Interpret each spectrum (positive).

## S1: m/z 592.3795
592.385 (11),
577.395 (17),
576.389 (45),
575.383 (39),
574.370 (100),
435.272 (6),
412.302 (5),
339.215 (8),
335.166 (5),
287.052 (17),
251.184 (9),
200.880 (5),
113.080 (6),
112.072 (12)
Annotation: Tentative composition C33H54NO8+. A better scan would help confirm this. It comes off at 1.6 min.

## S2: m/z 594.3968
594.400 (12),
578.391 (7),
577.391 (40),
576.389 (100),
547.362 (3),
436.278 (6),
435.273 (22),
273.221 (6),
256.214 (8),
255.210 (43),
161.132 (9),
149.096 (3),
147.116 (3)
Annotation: Ion formula C33H56NO8+; adduct and structure open. It comes off at 1.8 min.

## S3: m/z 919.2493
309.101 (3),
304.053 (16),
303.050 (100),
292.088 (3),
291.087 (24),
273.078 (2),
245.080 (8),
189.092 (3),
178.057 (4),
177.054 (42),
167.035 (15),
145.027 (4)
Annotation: Tentative composition C42H47O23+. Another ion of the same compound would help confirm this. It comes off at 1.9 min.

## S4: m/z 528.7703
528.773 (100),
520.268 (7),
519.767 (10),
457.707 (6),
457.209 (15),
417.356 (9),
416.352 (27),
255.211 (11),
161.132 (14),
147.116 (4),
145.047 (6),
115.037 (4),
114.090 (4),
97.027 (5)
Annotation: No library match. No formula scored well. Low-mass fragments fit 147.116 C11H15+, 114.090 C6H12NO+. It comes off at 2.0 min.

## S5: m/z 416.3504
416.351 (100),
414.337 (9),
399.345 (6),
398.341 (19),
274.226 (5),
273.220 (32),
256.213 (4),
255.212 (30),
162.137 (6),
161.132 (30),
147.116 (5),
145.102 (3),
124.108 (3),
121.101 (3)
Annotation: Ion formula C27H46NO2+; adduct and structure open. A better scan would help confirm this. It comes off at 2.0 min.

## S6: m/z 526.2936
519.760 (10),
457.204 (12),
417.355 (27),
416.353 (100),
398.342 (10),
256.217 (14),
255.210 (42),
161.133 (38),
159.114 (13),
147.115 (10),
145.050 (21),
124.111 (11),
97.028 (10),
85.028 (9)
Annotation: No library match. No formula scored well. Low-mass fragments fit 145.050 C7H5N4+, 124.111 C8H14N+, 97.028 C5H5O2+, 85.028 C4H5O2+. It comes off at 2.1 min.

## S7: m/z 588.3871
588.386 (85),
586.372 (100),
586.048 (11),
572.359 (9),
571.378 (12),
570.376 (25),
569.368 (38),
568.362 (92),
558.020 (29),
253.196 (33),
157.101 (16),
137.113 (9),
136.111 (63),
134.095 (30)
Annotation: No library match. No formula scored well. Mass differences fit H2O to 570.376. Low-mass fragments fit 136.111 C9H14N+, 134.095 C9H12N+. It comes off at 2.1 min.

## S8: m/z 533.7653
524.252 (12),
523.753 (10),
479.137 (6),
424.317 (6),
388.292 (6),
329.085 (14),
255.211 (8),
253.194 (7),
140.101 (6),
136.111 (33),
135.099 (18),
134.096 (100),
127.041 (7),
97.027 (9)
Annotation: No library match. No formula scored well. Low-mass fragments fit 134.096 C9H12N+. It comes off at 2.1 min.

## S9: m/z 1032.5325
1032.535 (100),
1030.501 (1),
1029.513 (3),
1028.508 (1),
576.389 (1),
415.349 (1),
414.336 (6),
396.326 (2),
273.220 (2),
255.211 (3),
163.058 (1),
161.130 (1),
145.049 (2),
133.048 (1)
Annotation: Ion formula C50H82NO21+; adduct and structure open. A better scan would help confirm this. It comes off at 2.1 min.

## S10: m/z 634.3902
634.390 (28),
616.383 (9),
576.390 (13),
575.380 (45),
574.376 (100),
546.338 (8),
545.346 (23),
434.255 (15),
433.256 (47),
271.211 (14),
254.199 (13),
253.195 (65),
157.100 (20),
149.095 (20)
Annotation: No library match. No formula scored well. Low-mass fragments fit 157.100 C12H13+, 149.095 C10H13O+. It comes off at 2.2 min.

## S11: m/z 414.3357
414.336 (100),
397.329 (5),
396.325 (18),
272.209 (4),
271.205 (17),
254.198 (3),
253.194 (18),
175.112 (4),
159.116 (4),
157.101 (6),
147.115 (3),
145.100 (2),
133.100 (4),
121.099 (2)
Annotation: Ion formula C27H44NO2+; adduct and structure open. Possibly formed in the source. It comes off at 2.3 min.

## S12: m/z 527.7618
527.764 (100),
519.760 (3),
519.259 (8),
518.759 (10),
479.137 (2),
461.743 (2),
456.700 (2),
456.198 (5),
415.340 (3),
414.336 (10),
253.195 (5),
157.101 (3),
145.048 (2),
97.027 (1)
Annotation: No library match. No formula scored well. Low-mass fragments fit 157.101 C12H13+, 145.048 C6H9O4+. It comes off at 2.3 min.

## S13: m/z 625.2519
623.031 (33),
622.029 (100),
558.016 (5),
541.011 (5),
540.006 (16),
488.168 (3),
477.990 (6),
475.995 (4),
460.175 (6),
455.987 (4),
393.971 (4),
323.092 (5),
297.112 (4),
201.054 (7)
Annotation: Tentative composition C36H37N2O8+. Some main peaks are unassigned, so the spectrum may be mixed. It comes off at 2.7 min.

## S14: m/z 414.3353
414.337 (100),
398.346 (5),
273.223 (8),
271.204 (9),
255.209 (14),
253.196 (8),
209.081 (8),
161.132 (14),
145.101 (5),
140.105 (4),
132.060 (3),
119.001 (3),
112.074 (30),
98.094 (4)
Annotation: Tentative composition C27H44NO2+. A better scan would help confirm this. It comes off at 2.9 min.

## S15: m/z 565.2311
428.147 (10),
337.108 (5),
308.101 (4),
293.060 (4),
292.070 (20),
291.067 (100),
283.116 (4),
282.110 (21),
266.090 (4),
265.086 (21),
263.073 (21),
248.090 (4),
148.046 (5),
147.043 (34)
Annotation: [M+H]+ of C34H32N2O6; a weak lead is O=C(C=Cc1ccc2c(c1)C(C(=O)NCCc1ccc(O)cc1)C(c1ccc(O)cc1)O2)NCCc1ccc(O)cc1 or something close to it. Estimated probability 0.52. It comes off at 2.9 min.
Chance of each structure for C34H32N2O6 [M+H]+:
  O=C(C=Cc1ccc2c(c1)C(C(=O)NCCc1ccc(O)cc1)C(c1ccc(O)cc1)O2)NCCc1ccc(O)cc1 40%
  something else 60%
Peak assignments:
  428.147: C26H22NO5+
  282.110: C17H16NO3+
  248.090: C13H14NO4+
  147.043: C9H7O2+

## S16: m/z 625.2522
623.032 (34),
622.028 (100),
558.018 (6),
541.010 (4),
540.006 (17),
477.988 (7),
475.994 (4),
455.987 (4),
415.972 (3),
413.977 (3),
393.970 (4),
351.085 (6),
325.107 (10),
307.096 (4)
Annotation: Tentative composition C36H37N2O8+. Some main peaks are unassigned, so the spectrum may be mixed. It comes off at 3.1 min.

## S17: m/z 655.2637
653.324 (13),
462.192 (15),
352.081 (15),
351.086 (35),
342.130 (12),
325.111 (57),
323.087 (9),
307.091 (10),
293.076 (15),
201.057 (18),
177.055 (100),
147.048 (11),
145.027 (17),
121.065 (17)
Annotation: Tentative composition C37H39N2O9+. A better scan would help confirm this. It comes off at 3.1 min.

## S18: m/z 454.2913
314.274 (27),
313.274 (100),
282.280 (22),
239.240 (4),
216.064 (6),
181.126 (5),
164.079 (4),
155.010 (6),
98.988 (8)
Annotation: Ion formula C21H45NO7P+; adduct and structure open. A better scan would help confirm this. It comes off at 5.5 min.

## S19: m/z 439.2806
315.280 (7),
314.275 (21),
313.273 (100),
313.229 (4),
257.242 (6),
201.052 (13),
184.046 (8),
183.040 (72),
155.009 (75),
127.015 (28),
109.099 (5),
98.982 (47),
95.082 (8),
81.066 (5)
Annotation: [M+H]+ of C21H43O7P; a weak lead is CCCCCCCCCCCCCCCC(=O)OCC(O)COP(=O)(O)OCC or something close to it. Class: Glycerophospholipids. Estimated probability 0.53. It comes off at 7.2 min.
Chance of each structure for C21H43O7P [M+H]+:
  CCCCCCCCCCCCCCCC(=O)OCC(O)COP(=O)(O)OCC 40%
  CCCCCCCCCCCCCCCC(=O)OCC(O)COP(=O)(OC)OC 7%
  something else 53%
Peak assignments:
  313.273: C19H37O3+
  183.040: C5H12O5P+
  155.009: C3H8O5P+
  127.015: C2H8O4P+

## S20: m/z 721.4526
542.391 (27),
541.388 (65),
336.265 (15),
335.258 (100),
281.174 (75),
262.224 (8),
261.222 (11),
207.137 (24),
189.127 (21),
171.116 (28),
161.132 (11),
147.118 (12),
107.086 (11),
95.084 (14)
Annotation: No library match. No formula scored well. Mass differences fit C6H12O6 to 541.388. Low-mass fragments fit 171.116 C13H15+, 161.132 C12H17+. It comes off at 8.9 min.

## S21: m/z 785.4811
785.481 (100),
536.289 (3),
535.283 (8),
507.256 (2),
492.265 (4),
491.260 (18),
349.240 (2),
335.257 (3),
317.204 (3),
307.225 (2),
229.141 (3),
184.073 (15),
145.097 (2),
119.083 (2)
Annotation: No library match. No formula scored well. It comes off at 9.3 min.

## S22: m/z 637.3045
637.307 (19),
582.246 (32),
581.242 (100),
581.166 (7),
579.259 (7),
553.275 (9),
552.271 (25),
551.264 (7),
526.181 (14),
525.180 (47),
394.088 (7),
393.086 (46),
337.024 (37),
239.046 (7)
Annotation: Tentative composition C33H51O8P2+. It comes off at 9.7 min.

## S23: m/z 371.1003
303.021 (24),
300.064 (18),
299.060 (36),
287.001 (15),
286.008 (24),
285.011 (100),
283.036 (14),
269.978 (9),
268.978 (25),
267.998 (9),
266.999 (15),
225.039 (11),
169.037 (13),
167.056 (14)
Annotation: Reads as siloxane background ion. Estimated probability 0.95. It comes off at 10.0 min.

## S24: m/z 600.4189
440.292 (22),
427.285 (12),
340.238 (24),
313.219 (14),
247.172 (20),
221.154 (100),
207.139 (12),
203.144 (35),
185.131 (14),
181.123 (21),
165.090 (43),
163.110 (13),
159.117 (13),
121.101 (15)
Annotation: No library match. No formula scored well. Low-mass fragments fit 165.090 C10H13O2+, 121.101 C9H13+. It comes off at 10.6 min.

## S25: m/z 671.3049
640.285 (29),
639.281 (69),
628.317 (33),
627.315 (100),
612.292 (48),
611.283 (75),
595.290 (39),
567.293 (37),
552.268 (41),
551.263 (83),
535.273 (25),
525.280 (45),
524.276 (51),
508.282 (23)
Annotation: Tentative composition C37H43N4O8+. Another ion of the same compound would help confirm this. Estimated probability 0.62. It comes off at 11.0 min.
Peak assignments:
  627.315: C36H43N4O6+
  611.283: C35H39N4O6+
  525.280: C29H39N3O6+•
  524.276: C34H38NO4+
  508.282: C34H38NO3+

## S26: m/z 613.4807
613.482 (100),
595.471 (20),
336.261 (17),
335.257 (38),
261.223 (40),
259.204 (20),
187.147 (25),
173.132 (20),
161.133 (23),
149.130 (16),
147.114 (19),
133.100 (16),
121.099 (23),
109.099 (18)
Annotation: Ion formula C39H65O5+; adduct and structure open. A better scan would help confirm this. It comes off at 11.5 min.

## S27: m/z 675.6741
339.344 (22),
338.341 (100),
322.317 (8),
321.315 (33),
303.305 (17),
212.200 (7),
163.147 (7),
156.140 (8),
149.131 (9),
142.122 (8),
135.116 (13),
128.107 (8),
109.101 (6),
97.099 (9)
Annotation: Ion formula C44H87N2O2+; adduct and structure open. It comes off at 11.9 min.

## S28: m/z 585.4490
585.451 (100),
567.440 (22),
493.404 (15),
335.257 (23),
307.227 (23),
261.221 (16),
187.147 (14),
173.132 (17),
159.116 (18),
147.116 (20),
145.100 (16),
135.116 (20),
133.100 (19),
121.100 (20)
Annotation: Ion formula C37H61O5+; adduct and structure open. Class: Glycerolipids. Estimated probability 1.00. It comes off at 12.0 min.
Peak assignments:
  585.451: C37H61O5+ (precursor)
  335.257: C21H35O3+
  187.147: C14H19+
  173.132: C13H17+
  159.116: C12H15+
  147.116: C11H15+
  145.100: C11H13+
  135.116: C10H15+
  133.100: C10H13+
  121.100: C9H13+

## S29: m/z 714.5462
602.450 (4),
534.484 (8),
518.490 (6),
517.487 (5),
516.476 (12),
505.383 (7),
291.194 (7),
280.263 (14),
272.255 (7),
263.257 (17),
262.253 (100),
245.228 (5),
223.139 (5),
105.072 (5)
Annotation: Ion formula C40H76NO9+; adduct and structure open. A better scan would help confirm this. It comes off at 12.2 min.

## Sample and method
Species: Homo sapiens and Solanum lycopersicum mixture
Mass spectrometer: maXis
Serum percent: 0
Extract: 70/30 methanol/water, SPE Oasis HLB
Material: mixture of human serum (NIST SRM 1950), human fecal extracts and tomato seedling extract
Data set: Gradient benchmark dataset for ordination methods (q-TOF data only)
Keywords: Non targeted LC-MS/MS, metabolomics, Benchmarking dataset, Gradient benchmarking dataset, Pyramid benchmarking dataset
